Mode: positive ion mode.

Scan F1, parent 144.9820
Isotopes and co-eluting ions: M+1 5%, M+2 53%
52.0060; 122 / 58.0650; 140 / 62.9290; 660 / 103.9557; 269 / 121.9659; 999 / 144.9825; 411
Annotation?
Reads as inorganic or metal-containing ion. Observed at 1132 s. Energy setting: 50.

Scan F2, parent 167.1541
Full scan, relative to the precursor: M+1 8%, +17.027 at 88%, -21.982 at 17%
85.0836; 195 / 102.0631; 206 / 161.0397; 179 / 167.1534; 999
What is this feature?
Tentative composition C10H19N2+. Observed at 1134 s. Energy setting: 50.

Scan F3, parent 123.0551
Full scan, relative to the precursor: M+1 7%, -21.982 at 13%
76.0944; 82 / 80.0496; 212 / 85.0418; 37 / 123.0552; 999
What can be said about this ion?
C6H7N2O+; most likely C6H6N2O as [M+H]+. No structure assigned. Observed at 1135 s. Energy setting: 50.
Candidates for C6H6N2O [M+H]+, with the chance of each: 0.43 Nicotinamide, NC(=O)c1cccnc1; 0.08 Isonicotinamide, NC(=O)c1ccncc1; 0.49 not listed
Peak assignments: 80.0496: C5H6N+ (loss of HNCO); 123.0552: precursor

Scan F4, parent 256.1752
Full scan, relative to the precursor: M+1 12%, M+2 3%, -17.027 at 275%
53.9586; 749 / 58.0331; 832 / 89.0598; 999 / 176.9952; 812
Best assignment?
Ion formula C10H26NO6+; adduct and structure open. Another ion of the same compound would help confirm this. Some main peaks are unassigned, so the spectrum may be mixed. Observed at 1135 s. Energy setting: 50.

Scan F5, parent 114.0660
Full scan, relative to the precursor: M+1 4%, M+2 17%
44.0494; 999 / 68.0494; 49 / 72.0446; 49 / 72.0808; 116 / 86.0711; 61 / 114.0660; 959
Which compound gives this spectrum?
[M+H]+ of C4H7N3O, probably Creatinine, CN1CC(=O)NC1=N. Observed at 1135 s. Energy setting: 50.
Candidates for C4H7N3O [M+H]+, with the chance of each: 0.86 Creatinine, CN1CC(=O)NC1=N; 0.14 not listed
Peak assignments: 44.0494: C2H6N+ (loss of C2H2N2O); 72.0446: C3H6NO+ (loss of CH2N2); 86.0711: C3H8N3+ (loss of CO); 114.0660: precursor

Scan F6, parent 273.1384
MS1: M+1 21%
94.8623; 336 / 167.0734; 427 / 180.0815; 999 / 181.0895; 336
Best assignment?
Ion formula C19H17N2+; adduct and structure open. A better scan would help confirm this. Observed at 1134 s. Energy setting: 50.
Candidates for C19H16N2 [M+H]+, with the chance of each: 0.12 N,N'-diphenylbenzenecarboximidamide, c1ccc(N=C(Nc2ccccc2)c2ccccc2)cc1; 0.05 N-(benzhydrylideneamino)aniline, c1ccc(NN=C(c2ccccc2)c2ccccc2)cc1; 0.83 not listed
Peak assignments: 167.0734: C12H9N+•; 180.0815: C13H10N+ (loss of C6H7N)

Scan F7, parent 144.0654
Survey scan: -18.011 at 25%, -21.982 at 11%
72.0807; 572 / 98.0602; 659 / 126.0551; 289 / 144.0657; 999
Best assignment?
C6H10NO3+; most likely C6H9NO3 as [M+H]+. No structure assigned. Observed at 1134 s. Energy setting: 50.
Candidates for C6H9NO3 [M+H]+, with the chance of each: 0.28 5,6-dimethylmorpholine-2,3-dione, CC1NC(=O)C(=O)OC1C; 0.04 5,5-dimethyl-1,3-oxazinane-2,6-dione, CC1(C)CNC(=O)OC1=O; 0.68 not listed
Peak assignments: 72.0807: C4H10N+ (loss of C2O3); 98.0602: C5H8NO+ (loss of CH2O2); 126.0551: C6H8NO2+ (loss of H2O); 144.0657: precursor

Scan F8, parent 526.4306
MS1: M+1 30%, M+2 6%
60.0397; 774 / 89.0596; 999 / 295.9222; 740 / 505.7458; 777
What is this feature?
Tentative composition C27H60NO8+. A better scan would help confirm this. Some main peaks are unassigned, so the spectrum may be mixed. Observed at 1134 s. Energy setting: 50.

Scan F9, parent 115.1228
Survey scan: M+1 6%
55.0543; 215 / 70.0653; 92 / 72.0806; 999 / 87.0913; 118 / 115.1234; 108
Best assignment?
C6H15N2+; most likely C6H14N2 as [M+H]+. No structure assigned. Observed at 1136 s. Energy setting: 50.
Candidates for C6H14N2 [M+H]+, with the chance of each: 0.05 2,4,5-trimethylimidazolidine, CC1NC(C)C(C)N1; 0.04 2-methyl-1,3-diazepane, CC1NCCCCN1; 0.04 N'-ethenylbutane-1,4-diamine, C=CNCCCCN; 0.03 2-(aziridin-1-yl)-2-methylpropan-1-amine, CC(C)(CN)N1CC1; 0.84 not listed
Peak assignments: 55.0543: C4H7+ (loss of C2H8N2); 70.0653: C4H8N+ (loss of C2H7N); 72.0806: C4H10N+ (loss of C2H5N); 87.0913: C4H11N2+ (loss of C2H4); 115.1234: precursor

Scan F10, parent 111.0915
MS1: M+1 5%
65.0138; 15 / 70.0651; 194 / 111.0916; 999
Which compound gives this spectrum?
Ion formula C6H11N2+; adduct and structure open. A better scan would help confirm this. Observed at 1135 s. Energy setting: 50.
Peak assignments: 70.0651: C4H8N+ (loss of C2H3N); 111.0916: precursor

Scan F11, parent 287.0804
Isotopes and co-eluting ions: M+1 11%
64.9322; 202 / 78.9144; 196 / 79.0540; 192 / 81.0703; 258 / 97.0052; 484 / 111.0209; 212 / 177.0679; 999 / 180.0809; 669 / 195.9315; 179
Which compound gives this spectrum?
Tentative composition C9H21O6P2+. Observed at 1133 s. Energy setting: 50.
Candidates for C9H20O6P2 [M+H]+, with the chance of each: 0.26 CCC1(COP(C)(=O)OC)COP(C)(=O)OC1; 0.74 not listed
Peak assignments: 79.0540: C6H7+; 81.0703: C6H9+; 97.0052: CH6O3P+; 111.0209: C2H8O3P+; 177.0679: C7H14O3P+

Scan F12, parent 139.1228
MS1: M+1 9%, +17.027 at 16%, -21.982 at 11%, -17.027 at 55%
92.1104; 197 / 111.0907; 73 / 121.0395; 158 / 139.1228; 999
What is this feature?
Ion formula C8H15N2+; adduct and structure open. A better scan would help confirm this. Observed at 1132 s. Energy setting: 50.

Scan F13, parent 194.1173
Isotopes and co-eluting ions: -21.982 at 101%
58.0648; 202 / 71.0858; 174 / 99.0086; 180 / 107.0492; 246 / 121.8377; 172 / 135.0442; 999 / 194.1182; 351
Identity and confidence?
Losses from the precursor: C3H9N to 135.0442. By mass alone: 107.0492 C7H7O+, 71.0858 C5H11+, 58.0648 C3H8N+. No formula scored well. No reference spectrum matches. Observed at 1133 s. Energy setting: 50.

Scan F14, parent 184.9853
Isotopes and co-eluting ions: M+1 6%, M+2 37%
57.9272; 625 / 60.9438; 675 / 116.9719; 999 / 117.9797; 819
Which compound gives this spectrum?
Reads as inorganic or metal-containing ion. Observed at 1132 s. Energy setting: 50.

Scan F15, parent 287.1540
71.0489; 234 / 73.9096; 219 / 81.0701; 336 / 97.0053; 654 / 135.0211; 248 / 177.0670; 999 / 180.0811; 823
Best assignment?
By mass alone: 81.0701 C6H9+, 71.0489 C4H7O+. No formula scored well. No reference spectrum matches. The spectrum may be mixed. Observed at 1132 s. Energy setting: 50.

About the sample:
Species: Homo sapiens (uninfected)
Mass spectrometer: Thermo Orbitrap Exploris 240
Health: uninfected
Material: red blood cells
Time: 12 h
Dose: 41 µM
This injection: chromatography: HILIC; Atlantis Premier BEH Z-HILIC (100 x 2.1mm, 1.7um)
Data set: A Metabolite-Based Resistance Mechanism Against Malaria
